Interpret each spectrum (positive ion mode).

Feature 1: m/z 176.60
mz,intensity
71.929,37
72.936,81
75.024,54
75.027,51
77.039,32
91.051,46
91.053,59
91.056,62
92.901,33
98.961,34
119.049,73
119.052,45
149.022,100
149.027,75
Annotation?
Reads as inorganic or metal-containing ion. A better scan would help confirm this. Confidence 0.78. Eluted at 9.1 min.

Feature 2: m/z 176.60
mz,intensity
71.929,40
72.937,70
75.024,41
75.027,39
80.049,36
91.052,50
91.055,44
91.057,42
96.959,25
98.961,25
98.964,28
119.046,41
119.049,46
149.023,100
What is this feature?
Reads as inorganic or metal-containing ion. A better scan would help confirm this. Confidence 0.78. Eluted at 9.1 min.

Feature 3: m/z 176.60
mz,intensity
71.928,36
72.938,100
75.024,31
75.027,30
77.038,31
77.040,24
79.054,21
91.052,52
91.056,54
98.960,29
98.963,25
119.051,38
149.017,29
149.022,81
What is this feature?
Reads as inorganic or metal-containing ion. A better scan would help confirm this. Confidence 0.78. Eluted at 9.1 min.

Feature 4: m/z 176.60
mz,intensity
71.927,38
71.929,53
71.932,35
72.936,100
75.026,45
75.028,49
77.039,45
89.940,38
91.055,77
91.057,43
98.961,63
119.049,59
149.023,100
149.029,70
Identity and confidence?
Reads as inorganic or metal-containing ion. A better scan would help confirm this. Confidence 0.78. Eluted at 9.1 min.

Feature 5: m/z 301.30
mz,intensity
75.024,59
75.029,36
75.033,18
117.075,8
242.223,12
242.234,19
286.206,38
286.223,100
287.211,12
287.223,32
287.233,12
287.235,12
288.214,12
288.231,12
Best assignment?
No annotation. Eluted at 9.1 min.

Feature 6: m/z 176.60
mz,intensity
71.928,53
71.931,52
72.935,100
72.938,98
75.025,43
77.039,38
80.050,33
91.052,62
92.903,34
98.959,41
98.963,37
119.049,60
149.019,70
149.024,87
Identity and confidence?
Reads as inorganic or metal-containing ion. A better scan would help confirm this. Confidence 0.78. Eluted at 9.2 min.

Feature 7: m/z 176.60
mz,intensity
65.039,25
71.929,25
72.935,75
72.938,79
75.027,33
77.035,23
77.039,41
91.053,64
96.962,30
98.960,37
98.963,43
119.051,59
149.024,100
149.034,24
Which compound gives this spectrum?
Reads as inorganic or metal-containing ion. A better scan would help confirm this. Confidence 0.78. Eluted at 9.2 min.

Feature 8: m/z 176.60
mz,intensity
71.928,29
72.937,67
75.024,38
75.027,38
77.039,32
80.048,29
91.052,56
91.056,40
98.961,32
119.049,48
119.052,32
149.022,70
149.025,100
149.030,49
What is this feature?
Reads as inorganic or metal-containing ion. A better scan would help confirm this. Confidence 0.78. Eluted at 9.2 min.

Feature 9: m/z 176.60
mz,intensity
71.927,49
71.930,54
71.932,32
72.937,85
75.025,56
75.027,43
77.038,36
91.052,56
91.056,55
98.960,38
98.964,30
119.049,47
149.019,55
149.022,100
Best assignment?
Reads as inorganic or metal-containing ion. A better scan would help confirm this. Confidence 0.78. Eluted at 9.2 min.

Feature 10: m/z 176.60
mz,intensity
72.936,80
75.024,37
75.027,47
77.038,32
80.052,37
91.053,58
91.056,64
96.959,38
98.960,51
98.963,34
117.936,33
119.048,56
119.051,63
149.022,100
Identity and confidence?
Reads as inorganic or metal-containing ion. A better scan would help confirm this. Confidence 0.78. Eluted at 9.2 min.

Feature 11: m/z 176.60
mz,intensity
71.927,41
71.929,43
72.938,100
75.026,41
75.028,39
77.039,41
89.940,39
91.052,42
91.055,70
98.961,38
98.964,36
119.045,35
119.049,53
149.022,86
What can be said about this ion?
Reads as inorganic or metal-containing ion. A better scan would help confirm this. Confidence 0.78. Eluted at 9.2 min.

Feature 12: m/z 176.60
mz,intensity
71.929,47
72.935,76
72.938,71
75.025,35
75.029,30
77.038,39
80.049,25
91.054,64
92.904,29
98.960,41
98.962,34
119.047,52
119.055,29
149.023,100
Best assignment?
Reads as inorganic or metal-containing ion. A better scan would help confirm this. Confidence 0.78. Eluted at 9.2 min.

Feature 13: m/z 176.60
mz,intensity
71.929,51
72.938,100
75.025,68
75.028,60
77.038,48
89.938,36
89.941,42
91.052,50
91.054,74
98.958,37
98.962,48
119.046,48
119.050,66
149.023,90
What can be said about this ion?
Reads as inorganic or metal-containing ion. A better scan would help confirm this. Confidence 0.78. Eluted at 9.3 min.

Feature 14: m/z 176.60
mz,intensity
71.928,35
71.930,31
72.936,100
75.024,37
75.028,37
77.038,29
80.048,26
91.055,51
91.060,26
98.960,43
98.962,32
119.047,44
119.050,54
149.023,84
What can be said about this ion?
Reads as inorganic or metal-containing ion. A better scan would help confirm this. Confidence 0.78. Eluted at 9.3 min.

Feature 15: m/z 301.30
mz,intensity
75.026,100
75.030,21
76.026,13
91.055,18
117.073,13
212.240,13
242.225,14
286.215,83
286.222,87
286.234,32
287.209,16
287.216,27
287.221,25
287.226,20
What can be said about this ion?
Low-mass fragments fit 91.055 C7H7+. Commonly read as 91.055 (benzyl or tropylium), though other structures fit. Eluted at 9.3 min.

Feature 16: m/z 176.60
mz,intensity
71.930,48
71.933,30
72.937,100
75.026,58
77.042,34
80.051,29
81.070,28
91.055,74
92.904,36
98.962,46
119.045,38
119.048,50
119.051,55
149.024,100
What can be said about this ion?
Reads as inorganic or metal-containing ion. A better scan would help confirm this. Confidence 0.78. Eluted at 9.3 min.

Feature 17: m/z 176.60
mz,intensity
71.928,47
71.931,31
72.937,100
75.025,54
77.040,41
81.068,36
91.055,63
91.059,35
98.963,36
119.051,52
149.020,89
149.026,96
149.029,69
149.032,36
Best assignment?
Reads as inorganic or metal-containing ion. A better scan would help confirm this. Confidence 0.78. Eluted at 9.3 min.

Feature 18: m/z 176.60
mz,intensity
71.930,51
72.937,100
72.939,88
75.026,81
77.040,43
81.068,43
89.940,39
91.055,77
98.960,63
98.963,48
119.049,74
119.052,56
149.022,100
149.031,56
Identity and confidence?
No annotation. Eluted at 9.3 min.

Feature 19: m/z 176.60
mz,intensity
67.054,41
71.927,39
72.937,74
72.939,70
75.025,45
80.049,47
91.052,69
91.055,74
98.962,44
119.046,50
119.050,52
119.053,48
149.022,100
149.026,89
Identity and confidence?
Unknown. Eluted at 9.4 min.

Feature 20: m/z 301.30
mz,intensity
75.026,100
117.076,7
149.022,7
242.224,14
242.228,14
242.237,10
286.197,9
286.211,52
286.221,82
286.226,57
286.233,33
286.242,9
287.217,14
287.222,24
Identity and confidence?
No annotation. Eluted at 9.4 min.

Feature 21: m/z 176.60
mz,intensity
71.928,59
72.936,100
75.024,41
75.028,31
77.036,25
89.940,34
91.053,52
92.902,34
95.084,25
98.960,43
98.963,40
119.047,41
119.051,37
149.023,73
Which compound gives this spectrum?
No confident match or formula. Eluted at 9.4 min.

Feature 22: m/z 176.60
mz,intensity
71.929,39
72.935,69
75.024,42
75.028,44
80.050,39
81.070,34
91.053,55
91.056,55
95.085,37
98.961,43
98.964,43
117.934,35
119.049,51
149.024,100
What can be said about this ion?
No confident match or formula. Eluted at 9.4 min.

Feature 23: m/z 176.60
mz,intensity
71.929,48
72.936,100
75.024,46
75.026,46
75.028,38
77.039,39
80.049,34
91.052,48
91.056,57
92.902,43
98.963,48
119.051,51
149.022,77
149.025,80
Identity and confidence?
Reads as inorganic or metal-containing ion. A better scan would help confirm this. Confidence 0.78. Eluted at 9.4 min.

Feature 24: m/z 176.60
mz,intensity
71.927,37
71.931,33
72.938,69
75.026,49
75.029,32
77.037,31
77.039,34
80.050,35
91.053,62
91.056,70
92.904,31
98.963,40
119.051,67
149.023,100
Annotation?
Reads as inorganic or metal-containing ion. A better scan would help confirm this. Confidence 0.78. Eluted at 9.4 min.

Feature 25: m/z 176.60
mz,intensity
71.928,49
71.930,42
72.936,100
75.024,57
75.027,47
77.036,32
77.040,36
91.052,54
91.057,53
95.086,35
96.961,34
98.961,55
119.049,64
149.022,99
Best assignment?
Reads as inorganic or metal-containing ion. A better scan would help confirm this. Confidence 0.78. Eluted at 9.5 min.

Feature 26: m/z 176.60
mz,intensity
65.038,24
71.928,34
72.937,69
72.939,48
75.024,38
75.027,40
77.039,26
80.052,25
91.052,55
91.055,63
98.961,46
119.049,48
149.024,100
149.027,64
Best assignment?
Reads as inorganic or metal-containing ion. A better scan would help confirm this. Confidence 0.78. Eluted at 9.5 min.

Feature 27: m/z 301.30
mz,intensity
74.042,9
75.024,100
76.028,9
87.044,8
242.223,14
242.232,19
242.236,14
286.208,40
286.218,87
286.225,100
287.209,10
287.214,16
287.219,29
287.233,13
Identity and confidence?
Low-mass fragments fit 87.044 C4H7O2+. Eluted at 9.5 min.

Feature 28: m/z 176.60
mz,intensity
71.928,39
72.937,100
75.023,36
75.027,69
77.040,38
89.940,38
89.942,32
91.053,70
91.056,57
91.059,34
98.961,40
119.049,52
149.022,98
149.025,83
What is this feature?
Reads as inorganic or metal-containing ion. A better scan would help confirm this. Confidence 0.78. Eluted at 9.5 min.

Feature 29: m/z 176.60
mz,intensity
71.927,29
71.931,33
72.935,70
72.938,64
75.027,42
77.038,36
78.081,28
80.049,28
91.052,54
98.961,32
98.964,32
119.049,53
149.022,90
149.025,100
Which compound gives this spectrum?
Reads as inorganic or metal-containing ion. A better scan would help confirm this. Confidence 0.78. Eluted at 9.5 min.

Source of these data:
Study organism: Water
Run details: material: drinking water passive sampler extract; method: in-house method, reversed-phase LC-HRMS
Tags: Network
Repository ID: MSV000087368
